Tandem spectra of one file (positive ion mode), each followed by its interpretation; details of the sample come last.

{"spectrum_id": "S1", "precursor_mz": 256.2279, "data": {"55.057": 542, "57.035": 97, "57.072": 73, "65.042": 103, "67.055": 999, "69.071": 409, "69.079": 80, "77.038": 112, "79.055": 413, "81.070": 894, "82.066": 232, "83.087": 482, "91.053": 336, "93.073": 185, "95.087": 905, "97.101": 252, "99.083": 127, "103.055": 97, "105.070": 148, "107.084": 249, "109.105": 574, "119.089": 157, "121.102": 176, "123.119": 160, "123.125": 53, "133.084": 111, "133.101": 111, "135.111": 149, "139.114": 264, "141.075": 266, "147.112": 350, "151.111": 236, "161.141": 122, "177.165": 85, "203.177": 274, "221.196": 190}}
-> Ion formula probably C15H30NO2+. This spectrum alone may not be enough to confirm it. (p = 0.58). Observed at 364 s.
Peak formulas, by exact mass: 67.055 C5H7+ | 69.071 C5H9+ | 77.038 C6H5+ | 79.055 C6H7+ | 81.070 C6H9+ | 91.053 C7H7+ | 95.087 C7H11+ | 97.101 C7H13+ | 103.055 C8H7+ | 105.070 C8H9+ | 121.102 C9H13+ | 123.119 C9H15+ | 133.101 C10H13+ | 177.165 C13H21+

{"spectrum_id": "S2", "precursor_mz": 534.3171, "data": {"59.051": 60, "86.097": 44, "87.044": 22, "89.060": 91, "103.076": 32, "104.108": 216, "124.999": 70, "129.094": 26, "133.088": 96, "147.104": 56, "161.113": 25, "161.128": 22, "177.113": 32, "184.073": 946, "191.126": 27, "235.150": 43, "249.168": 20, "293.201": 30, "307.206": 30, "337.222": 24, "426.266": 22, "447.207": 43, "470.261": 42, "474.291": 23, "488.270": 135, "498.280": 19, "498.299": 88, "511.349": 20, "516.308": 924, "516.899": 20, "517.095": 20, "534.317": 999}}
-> Ion formula probably C26H49NO8P+. (p = 0.81). Observed at 364 s.
Peak formulas, by exact mass: 59.051 C3H7O+ | 86.097 C5H12N+ | 89.060 C4H9O2+ | 104.108 C5H14NO+ | 124.999 C2H6O4P+ | 184.073 C5H15NO4P+ | 235.150 C18H19+ | 498.299 C26H45NO6P+ | 516.308 C26H47NO7P+ | 534.317 C26H49NO8P+ (precursor)

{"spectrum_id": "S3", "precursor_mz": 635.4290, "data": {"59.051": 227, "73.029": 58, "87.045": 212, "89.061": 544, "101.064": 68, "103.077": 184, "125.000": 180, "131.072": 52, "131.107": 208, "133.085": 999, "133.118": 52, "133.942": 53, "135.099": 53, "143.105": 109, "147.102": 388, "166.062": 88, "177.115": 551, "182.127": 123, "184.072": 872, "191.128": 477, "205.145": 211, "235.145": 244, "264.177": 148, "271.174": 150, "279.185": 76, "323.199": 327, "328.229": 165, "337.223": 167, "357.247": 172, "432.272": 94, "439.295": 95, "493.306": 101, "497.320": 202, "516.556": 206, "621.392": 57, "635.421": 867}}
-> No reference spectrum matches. Formula: undetermined. Fragments with one fitting formula: 89.061 C4H9O2+, 87.045 C4H7O2+, 73.029 C3H5O2+, 59.051 C3H7O+. Possible markers: 89.061 (polyethylene glycol unit). Observed at 364 s.

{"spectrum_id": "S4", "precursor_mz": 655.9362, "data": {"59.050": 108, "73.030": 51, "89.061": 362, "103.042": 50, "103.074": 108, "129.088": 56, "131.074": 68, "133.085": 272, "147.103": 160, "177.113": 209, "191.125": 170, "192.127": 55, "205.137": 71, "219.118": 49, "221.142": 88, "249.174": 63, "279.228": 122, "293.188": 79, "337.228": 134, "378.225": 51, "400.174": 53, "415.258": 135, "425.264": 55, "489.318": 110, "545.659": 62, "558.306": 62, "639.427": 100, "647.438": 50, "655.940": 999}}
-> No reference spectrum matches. Formula: undetermined. Fragments with one fitting formula: 89.061 C4H9O2+, 73.030 C3H5O2+, 59.050 C3H7O+. Possible markers: 89.061 (polyethylene glycol unit). Observed at 364 s.

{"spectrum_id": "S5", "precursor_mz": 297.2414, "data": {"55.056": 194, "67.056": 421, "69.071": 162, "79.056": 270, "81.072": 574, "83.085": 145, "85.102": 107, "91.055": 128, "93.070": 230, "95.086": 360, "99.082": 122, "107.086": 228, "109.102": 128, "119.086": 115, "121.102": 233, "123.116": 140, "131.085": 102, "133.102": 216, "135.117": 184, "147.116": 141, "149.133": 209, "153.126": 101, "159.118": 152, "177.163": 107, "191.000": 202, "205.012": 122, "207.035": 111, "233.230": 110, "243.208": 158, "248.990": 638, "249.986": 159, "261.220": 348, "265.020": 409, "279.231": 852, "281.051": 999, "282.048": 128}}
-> Ion formula probably C18H33O3+. (p = 0.86). Observed at 365 s.
Peak formulas, by exact mass: 55.056 C4H7+ | 69.071 C5H9+ | 79.056 C6H7+ | 83.085 C6H11+ | 85.102 C6H13+ | 91.055 C7H7+ | 93.070 C7H9+ | 95.086 C7H11+ | 107.086 C8H11+ | 109.102 C8H13+ | 119.086 C9H11+ | 121.102 C9H13+ | 123.116 C9H15+ | 131.085 C10H11+ | 133.102 C10H13+ | 135.117 C10H15+ | 147.116 C11H15+ | 149.133 C11H17+ | 159.118 C12H15+ | 177.163 C13H21+ | 261.220 C18H29O+ | 279.231 C18H31O2+

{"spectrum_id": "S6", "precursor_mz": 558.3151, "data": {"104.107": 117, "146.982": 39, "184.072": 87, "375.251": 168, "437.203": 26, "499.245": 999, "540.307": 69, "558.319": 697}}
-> A weak lead: PC 20:4, C28H48NO8P, [M+H]+. A better scan would help confirm this. (p = 0.68). Observed at 366 s.
Peak formulas, by exact mass: 104.107 C5H14NO+ | 499.245 C25H40O8P+ | 540.307 C28H47NO7P+ | 558.319 C28H49NO8P+ (precursor)

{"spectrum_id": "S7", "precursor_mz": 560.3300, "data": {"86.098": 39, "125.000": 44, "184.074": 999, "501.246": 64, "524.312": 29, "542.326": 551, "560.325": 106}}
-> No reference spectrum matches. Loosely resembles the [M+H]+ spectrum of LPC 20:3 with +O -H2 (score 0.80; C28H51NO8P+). Formula: undetermined. Mass differences fit H2O to 542.326. Observed at 366 s.

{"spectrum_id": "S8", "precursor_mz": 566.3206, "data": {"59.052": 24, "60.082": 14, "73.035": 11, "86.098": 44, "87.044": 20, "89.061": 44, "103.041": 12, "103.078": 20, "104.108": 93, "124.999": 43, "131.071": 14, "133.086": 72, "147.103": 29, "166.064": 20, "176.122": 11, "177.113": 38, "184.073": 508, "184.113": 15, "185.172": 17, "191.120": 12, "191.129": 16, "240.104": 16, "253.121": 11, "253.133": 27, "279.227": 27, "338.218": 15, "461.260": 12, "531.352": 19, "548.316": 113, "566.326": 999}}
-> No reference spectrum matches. Formula: undetermined. Mass differences fit H2O to 548.316. Fragments with one fitting formula: 104.108 C5H14NO+, 89.061 C4H9O2+, 86.098 C5H12N+. Possible markers: 104.108 (choline). Observed at 366 s.

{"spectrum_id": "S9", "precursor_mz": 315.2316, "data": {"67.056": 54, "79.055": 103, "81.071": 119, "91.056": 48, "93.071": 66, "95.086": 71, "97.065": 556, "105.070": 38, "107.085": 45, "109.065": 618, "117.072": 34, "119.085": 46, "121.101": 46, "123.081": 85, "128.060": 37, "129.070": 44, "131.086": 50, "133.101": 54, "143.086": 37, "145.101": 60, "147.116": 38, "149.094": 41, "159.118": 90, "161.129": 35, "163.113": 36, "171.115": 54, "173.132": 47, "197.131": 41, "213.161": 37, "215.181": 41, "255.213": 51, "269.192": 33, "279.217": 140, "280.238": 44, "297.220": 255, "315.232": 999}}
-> Tentatively progesterone, CC(=O)C1CCC2C3CCC4=CC(=O)CCC4(C)C3CCC12C (C21H30O2, [M+H]+). Class: Steroids and steroid derivatives. (p = 0.53). Observed at 368 s.
Peak formulas, by exact mass: 79.055 C6H7+ | 81.071 C6H9+ | 91.056 C7H7+ | 93.071 C7H9+ | 95.086 C7H11+ | 97.065 C6H9O+ | 105.070 C8H9+ | 107.085 C8H11+ | 109.065 C7H9O+ | 119.085 C9H11+ | 121.101 C9H13+ | 123.081 C8H11O+ | 129.070 C10H9+ | 131.086 C10H11+ | 133.101 C10H13+ | 143.086 C11H11+ | 145.101 C11H13+ | 159.118 C12H15+ | 163.113 C11H15O+ | 173.132 C13H17+ | 215.181 C16H23+ | 255.213 C19H27+ | 269.192 C19H25O+ | 315.232 C21H31O2+ (precursor)
Chance of each structure for C21H30O2 [M+H]+: progesterone, CC(=O)C1CCC2C3CCC4=CC(=O)CCC4(C)C3CCC12C (0.53) | CC(=O)C1CCC2C1CCC1(C)C2CCC2=CC(=O)CCC21C (0.16) | CC(=O)C1CCC2C3CCC4=CC(=O)CCC4C3(C)CCC12C (0.06) | CC(=O)C1CCC2C3CCC4=CCC(=O)CC4(C)C3CCC12C (0.04) | none of these (0.21)

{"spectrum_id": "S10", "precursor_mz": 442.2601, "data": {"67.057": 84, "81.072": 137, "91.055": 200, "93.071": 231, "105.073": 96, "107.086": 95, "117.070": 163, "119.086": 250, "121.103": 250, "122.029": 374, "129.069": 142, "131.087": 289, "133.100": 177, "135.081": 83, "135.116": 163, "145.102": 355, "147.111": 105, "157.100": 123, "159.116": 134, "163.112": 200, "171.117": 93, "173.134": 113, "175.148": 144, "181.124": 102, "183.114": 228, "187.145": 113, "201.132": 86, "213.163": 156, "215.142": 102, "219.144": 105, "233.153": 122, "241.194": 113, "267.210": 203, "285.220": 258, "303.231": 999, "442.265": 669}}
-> C23H40NO5S+; most likely C23H39NO5S as [M+H]+. No structure assigned. (p = 0.74). Observed at 369 s.
Peak formulas, by exact mass: 91.055 C7H7+ | 93.071 C7H9+ | 105.073 C5H13S+ | 107.086 C8H11+ | 117.070 C9H9+ | 119.086 C9H11+ | 121.103 C9H13+ | 122.029 C3H8NO2S+ | 129.069 C10H9+ | 131.087 C10H11+ | 135.081 C9H11O+ | 145.102 C11H13+ | 163.112 C11H15O+ | 171.117 C13H15+ | 173.134 C13H17+ | 175.148 C13H19+ | 181.124 C11H17O2+ | 201.132 C11H21OS+ | 241.194 C18H25+ | 267.210 C20H27+ | 285.220 C20H29O+ | 303.231 C20H31O2+ | 442.265 C23H40NO5S+ (precursor)
Chance of each structure for C23H39NO5S [M+H]+: CCCCCC=CCC(O)C(CC=CCC=CCCCC(=O)O)SCC(N)C(=O)O (in silico) (0.14) | Leukotriene E3, CCCCCCCCC=CC=CC=CC(SCC(N)C(=O)O)C(O)CCCC(=O)O (0.13) | none of these (0.73)

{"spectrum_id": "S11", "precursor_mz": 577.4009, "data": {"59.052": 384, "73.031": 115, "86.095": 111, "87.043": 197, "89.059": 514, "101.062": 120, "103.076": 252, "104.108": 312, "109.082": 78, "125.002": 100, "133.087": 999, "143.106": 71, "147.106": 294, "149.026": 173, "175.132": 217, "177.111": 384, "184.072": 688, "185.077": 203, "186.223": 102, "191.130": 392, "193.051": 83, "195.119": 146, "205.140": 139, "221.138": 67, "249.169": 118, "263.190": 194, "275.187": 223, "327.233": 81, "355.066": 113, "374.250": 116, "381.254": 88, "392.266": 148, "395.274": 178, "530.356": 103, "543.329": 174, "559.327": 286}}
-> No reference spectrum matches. Formula: undetermined. Fragments with one fitting formula: 104.108 C5H14NO+, 89.059 C4H9O2+. Possible markers: 104.108 (choline), 89.059 (polyethylene glycol unit). Observed at 369 s.

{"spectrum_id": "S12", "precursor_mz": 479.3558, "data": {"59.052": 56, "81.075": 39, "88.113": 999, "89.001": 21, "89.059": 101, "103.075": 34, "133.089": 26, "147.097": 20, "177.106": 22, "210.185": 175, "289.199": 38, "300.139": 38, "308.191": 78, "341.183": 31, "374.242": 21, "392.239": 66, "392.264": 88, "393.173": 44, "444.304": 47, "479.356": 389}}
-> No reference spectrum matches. Formula: undetermined. Fragments with one fitting formula: 89.059 C4H9O2+, 88.113 C5H14N+. Observed at 370 s.

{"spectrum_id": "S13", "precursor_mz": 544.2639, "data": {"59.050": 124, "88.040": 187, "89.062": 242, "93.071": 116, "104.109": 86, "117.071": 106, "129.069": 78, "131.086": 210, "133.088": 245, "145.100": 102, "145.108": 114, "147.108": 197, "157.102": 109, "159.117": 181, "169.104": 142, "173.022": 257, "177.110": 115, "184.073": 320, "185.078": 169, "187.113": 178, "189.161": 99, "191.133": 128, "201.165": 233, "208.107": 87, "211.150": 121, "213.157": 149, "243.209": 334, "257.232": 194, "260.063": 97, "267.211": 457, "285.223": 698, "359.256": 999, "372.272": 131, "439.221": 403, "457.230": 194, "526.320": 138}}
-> Ion formula probably C26H43NO9P+. Observed at 370 s.

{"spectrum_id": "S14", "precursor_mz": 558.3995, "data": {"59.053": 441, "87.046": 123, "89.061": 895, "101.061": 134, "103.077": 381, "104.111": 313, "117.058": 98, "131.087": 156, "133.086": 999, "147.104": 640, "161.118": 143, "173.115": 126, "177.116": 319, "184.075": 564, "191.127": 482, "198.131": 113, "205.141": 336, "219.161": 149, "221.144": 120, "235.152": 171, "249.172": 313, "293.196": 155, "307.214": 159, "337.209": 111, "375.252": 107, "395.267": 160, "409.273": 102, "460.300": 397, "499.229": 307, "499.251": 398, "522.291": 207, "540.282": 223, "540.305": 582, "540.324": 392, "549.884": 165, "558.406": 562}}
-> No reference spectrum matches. Formula: undetermined. Fragments with one fitting formula: 131.087 C10H11+, 101.061 C5H9O2+, 89.061 C4H9O2+, 87.046 C4H7O2+. Possible markers: 89.061 (polyethylene glycol unit). Observed at 370 s.

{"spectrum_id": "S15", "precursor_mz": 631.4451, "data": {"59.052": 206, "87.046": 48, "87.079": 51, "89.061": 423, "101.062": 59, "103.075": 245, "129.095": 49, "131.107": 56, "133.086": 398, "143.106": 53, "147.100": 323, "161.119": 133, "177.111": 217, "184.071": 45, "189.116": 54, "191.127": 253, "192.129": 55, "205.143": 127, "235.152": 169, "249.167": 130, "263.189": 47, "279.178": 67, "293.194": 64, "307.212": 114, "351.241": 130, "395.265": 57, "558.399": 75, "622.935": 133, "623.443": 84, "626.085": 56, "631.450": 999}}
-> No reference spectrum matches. Formula: undetermined. Fragments with one fitting formula: 89.061 C4H9O2+, 87.046 C4H7O2+. Possible markers: 89.061 (polyethylene glycol unit). Observed at 371 s.

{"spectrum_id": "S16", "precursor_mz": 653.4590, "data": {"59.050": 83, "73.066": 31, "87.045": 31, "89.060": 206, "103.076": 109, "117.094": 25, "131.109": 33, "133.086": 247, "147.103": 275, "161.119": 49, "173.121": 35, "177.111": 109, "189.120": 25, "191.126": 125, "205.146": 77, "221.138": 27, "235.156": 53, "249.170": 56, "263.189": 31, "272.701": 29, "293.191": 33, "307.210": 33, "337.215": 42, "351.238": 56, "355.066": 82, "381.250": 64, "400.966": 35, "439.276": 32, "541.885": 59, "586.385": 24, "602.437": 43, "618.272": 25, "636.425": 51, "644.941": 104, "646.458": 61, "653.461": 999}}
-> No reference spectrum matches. Formula: undetermined. Fragments with one fitting formula: 89.060 C4H9O2+, 87.045 C4H7O2+, 73.066 C4H9O+, 59.050 C3H7O+. Possible markers: 89.060 (polyethylene glycol unit). Observed at 371 s.

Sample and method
Sample origin: Homo sapiens
Instrument: Q-Tof Premier
Study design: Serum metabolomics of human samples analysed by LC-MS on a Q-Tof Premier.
Material: serum
Method: Q-Tof Premier
Project: serum metabolomics
